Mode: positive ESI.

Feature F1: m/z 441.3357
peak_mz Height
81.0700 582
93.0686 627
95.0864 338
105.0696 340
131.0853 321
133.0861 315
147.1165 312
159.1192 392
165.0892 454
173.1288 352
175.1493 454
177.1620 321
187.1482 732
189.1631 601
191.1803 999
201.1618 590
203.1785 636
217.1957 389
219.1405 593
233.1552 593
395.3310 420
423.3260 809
Tentative composition C29H45O3+. Observed at 5.9 min.

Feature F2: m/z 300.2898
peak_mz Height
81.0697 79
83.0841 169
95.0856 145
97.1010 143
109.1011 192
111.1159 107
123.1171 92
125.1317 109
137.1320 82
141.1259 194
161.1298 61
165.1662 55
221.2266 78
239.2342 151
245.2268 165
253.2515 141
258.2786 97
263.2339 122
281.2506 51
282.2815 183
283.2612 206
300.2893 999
Ion formula C18H38NO2+; adduct and structure open. Observed at 5.9 min.

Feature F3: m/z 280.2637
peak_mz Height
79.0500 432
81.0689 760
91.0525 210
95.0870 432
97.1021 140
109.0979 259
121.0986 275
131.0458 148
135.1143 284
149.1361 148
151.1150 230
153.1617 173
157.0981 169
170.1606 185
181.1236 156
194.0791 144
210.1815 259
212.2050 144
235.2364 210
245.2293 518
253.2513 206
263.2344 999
Neutral losses: HCN to 253.2513. Formula: undetermined. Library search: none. Observed at 5.9 min.

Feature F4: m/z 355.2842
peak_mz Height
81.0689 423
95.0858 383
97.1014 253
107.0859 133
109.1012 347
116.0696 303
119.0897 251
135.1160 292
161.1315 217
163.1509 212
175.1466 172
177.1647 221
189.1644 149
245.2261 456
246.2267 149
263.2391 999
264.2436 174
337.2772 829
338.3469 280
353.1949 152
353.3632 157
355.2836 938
Ion formula C21H39O4+; adduct and structure open. Observed at 5.9 min.

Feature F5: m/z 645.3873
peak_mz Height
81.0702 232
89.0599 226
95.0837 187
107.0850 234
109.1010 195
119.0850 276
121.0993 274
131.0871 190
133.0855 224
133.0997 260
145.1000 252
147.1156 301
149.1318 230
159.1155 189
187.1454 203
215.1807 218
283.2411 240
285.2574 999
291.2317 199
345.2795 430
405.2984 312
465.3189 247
Small ions: 149.1318 C11H17+, 133.0855 C6H13O3+, 119.0850 C9H11+, 109.1010 C8H13+, 107.0850 C8H11+, 89.0599 C4H9O2+. Formula: undetermined. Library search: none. Observed at 5.9 min.

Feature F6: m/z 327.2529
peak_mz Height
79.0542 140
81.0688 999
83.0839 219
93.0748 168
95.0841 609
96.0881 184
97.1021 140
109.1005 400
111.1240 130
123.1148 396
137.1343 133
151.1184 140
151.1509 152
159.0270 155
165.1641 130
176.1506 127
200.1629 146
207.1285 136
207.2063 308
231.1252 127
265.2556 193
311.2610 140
Ion formula C19H35O4+; adduct and structure open. Observed at 5.9 min.

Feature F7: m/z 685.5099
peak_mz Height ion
85.1012 149 C6H13+
87.0431 97 C4H7O2+
89.0590 983 C4H9O2+
99.1155 53 C7H15+
113.1314 55 C8H17+
117.0910 98 C6H13O2+
127.1489 61
131.0703 62 C6H11O3+
133.0856 999 C6H13O3+
134.0878 55
161.1154 51
177.1117 556 C8H17O4+
183.2103 138 C13H27+
221.1380 125 C10H21O5+
227.2359 71 C15H31O+
255.2318 734 C16H31O2+
256.2351 124
265.1632 65 C12H25O6+
271.2632 232 C17H35O2+
315.2891 116 C19H39O3+
503.3064 72
685.5115 136 precursor
Likely formula C35H72O12 ([M+H]+, ion C35H73O12+). Class: Organooxygen compounds. (p = 0.81). Observed at 6.0 min.
Candidates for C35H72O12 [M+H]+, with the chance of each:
CCCCCCCCCCCCCOCCOCCOCCOCCOCCOCCOCCOCCOCCOCCOCCO 0.17
none of these 0.83

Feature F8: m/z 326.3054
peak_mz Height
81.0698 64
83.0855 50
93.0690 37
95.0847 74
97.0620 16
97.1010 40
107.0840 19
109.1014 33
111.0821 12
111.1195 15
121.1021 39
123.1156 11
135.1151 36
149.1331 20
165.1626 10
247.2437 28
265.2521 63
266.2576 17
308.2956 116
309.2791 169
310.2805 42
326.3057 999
Ion formula C20H40NO2+; adduct and structure open. Observed at 6.1 min.

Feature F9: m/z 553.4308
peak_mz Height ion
85.1007 139 C6H13+
89.0589 999 C4H9O2+
90.0625 47
99.1159 71 C7H15+
113.1325 71 C8H17+
117.0906 74 C6H13O2+
127.1484 54 C9H19+
133.0853 772 C6H13O3+
134.0893 63
177.1117 352 C8H17O4+
183.2103 146 C13H27+
221.1362 40
227.2379 67
255.2318 764 C16H31O2+
256.2352 132
271.2624 100 C17H35O2+
315.2895 61
327.2025 41
371.2272 115 C16H35O9+
537.3997 53 C28H57O9+
551.2644 103
553.4310 108 precursor
Likely formula C29H60O9 ([M+H]+, ion C29H61O9+). Class: Organooxygen compounds. (p = 0.86). Observed at 6.1 min.
Candidates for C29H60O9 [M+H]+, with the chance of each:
CCCCCCCCCCCCCOCCOCCOCCOCCOCCOCCOCCOCCO 0.28
none of these 0.72

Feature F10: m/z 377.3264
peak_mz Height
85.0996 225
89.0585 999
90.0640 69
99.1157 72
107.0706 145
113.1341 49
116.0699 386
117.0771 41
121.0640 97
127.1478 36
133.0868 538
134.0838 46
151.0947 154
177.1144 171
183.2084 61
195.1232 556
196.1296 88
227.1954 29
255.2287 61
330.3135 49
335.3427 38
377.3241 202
Ion formula C21H45O5+; adduct and structure open. A better scan would help confirm this. Observed at 6.1 min.

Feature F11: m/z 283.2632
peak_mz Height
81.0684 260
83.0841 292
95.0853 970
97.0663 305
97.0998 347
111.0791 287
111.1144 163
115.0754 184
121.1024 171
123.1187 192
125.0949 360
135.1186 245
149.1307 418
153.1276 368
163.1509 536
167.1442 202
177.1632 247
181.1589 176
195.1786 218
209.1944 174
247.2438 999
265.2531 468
Ion formula C18H35O2+; adduct and structure open. A better scan would help confirm this. Observed at 6.1 min.

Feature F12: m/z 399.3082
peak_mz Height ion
84.0826 23
91.0565 39
93.0705 29 C7H9+
107.0853 35 C8H11+
121.0638 283 C8H9O+
135.0841 37
143.0700 21 C7H11O3+
153.0551 23
165.1281 24
176.1160 28
205.1865 22
255.1183 31
265.2728 27
338.1899 21
352.3613 128
364.3917 23
380.3280 24
382.3689 84
397.2550 24
397.3212 22
397.3724 28
399.3080 999 precursor
Likely formula C21H44O5 ([M+Na]+, ion C21H44NaO5+). Class: Organooxygen compounds. Another ion of the same compound would help confirm this. (p = 0.87). Observed at 6.2 min.

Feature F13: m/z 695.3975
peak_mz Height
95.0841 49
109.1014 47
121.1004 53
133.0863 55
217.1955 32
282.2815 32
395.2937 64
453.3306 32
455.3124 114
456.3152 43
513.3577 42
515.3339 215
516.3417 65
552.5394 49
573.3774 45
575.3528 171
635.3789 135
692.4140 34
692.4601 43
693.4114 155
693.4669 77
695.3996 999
Small ions: 121.1004 C9H13+. Formula: undetermined. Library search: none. Observed at 6.2 min.

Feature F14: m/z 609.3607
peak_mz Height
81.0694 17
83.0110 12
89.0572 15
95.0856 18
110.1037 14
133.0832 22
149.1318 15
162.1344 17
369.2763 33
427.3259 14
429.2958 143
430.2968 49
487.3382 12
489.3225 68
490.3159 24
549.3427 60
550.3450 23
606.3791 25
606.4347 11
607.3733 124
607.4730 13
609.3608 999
Neutral losses: C6H12O6 to 429.2958. Small ions: 149.1318 C11H17+, 95.0856 C7H11+, 81.0694 C6H9+. Formula: undetermined. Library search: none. Observed at 6.2 min.

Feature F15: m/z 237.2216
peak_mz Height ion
81.0686 48 C6H9+
83.0859 119 C6H11+
95.0835 230
97.1013 102 C7H13+
99.0814 48
101.0969 35
109.1005 29 C8H13+
111.0787 47
121.0979 62
122.1026 40
123.1147 74
125.0929 59
125.1363 38
127.1114 64 C8H15O+
136.9456 50
137.1362 159
151.1545 67
153.1654 50
155.0478 55
165.1641 156 C12H21+
219.2097 475 C16H27+
237.2219 999 precursor
Likely formula C16H28O ([M+H]+, ion C16H29O+). (p = 0.82). Observed at 6.3 min.

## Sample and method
Organism: Homo sapiens
Instrument: maXis
Sample: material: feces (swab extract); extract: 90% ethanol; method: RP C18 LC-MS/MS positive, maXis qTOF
Title: AMG 500 antibiotics 09222016
